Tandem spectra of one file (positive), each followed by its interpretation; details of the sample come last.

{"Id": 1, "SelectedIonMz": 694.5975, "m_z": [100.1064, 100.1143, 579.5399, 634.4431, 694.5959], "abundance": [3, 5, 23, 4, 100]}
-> Best ion formula, uncertain: C42H80NO6+. (p = 0.84). Retention time: 137 s.
Peak assignments: 694.5959 = C42H80NO6+ (precursor) | 579.5399 = C40H69NO+•

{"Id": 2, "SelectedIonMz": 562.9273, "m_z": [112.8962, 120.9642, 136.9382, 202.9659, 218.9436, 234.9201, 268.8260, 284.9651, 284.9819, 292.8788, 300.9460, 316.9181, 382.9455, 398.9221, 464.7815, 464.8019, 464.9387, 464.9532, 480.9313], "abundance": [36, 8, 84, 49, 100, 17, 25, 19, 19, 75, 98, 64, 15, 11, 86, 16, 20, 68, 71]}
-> Likely inorganic or metal-containing ion. (p = 0.80). Retention time: 25 s.

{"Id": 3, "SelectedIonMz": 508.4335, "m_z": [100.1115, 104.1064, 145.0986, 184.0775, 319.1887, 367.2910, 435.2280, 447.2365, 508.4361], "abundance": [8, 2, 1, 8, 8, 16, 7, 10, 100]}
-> Small ions: 104.1064 C5H14NO+, 100.1115 C6H14N+. Retention time: 114 s.

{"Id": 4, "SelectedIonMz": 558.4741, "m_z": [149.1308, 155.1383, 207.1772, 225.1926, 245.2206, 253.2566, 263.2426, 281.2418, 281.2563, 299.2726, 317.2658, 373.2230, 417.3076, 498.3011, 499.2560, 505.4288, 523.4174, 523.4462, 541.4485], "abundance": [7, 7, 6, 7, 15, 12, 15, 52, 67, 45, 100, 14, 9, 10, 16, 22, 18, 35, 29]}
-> Best ion formula, uncertain: C32H64NO6+. This scan alone may not settle the call. Retention time: 108 s.

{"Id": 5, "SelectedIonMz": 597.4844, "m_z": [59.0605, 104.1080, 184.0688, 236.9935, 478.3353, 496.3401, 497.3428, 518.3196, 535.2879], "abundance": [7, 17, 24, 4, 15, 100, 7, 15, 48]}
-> Small ions: 104.1080 C5H14NO+, 59.0605 C2H7N2+. Retention time: 89 s.

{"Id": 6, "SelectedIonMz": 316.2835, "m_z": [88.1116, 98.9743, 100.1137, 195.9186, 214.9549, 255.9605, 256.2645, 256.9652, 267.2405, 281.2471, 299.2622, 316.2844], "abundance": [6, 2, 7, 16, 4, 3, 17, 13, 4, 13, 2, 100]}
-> The ion is C18H38NO3+. Retention time: 123 s.

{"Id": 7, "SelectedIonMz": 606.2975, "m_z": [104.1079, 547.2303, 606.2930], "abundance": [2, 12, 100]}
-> Best ion formula, uncertain: C30H50KNO7P+. Another ion of the same compound would help confirm this. Retention time: 73 s.

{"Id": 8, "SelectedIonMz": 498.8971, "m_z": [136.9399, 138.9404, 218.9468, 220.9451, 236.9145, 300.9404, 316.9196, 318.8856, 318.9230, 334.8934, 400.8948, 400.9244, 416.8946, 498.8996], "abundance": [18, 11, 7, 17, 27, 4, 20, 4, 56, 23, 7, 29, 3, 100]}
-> Likely inorganic or metal-containing ion. (p = 0.80). Retention time: 24 s.

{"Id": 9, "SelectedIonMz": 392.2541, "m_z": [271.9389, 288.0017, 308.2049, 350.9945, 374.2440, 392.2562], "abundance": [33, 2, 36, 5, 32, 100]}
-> Best ion formula, uncertain: C21H34N3O4+. This scan alone may not settle the call. Retention time: 49 s.

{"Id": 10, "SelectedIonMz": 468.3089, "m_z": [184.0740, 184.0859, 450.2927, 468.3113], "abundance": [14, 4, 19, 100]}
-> The ion is C22H47NO7P+. Retention time: 57 s.

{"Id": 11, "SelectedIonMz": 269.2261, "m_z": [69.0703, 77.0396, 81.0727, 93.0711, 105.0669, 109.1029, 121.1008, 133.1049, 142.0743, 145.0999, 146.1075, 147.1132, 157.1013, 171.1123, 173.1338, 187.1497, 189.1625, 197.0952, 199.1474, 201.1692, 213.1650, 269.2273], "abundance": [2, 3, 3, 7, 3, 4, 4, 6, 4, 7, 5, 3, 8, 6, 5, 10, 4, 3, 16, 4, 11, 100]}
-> Best ion formula, uncertain: C20H29+. (p = 0.87). Retention time: 154 s.
Peak assignments: 269.2273 = C20H29+ (precursor) | 213.1650 = C16H21+ | 199.1474 = C15H19+ | 187.1497 = C14H19+ | 173.1338 = C13H17+ | 157.1013 = C12H13+ | 121.1008 = C9H13+ | 93.0711 = C7H9+ | 77.0396 = C6H5+ | 69.0703 = C5H9+

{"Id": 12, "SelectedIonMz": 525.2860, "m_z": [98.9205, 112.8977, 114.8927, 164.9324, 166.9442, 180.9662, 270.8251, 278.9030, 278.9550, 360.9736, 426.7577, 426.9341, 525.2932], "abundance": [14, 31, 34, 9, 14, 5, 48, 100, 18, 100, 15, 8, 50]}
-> Best ion formula, uncertain: C22H46NaO12+. Another ion of the same compound would help confirm this. Some main peaks are unassigned, so the spectrum may be mixed. Retention time: 22 s.

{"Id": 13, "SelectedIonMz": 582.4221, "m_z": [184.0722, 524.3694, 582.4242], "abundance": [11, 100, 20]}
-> Not annotated. Retention time: 137 s.

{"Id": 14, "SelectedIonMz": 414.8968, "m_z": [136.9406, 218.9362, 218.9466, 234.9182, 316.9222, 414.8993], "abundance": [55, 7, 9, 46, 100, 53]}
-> Likely inorganic or metal-containing ion. (p = 0.80). Retention time: 27 s.

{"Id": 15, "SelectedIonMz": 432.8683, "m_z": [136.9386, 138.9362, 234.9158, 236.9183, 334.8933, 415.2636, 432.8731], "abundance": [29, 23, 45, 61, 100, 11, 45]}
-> Likely inorganic or metal-containing ion. (p = 0.80). Retention time: 24 s.

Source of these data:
Run type: pooled QC
Method: positive mode
Project: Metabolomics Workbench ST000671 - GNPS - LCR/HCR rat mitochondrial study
Tags: Metabolomics Workbench, ST000671, MS analysis
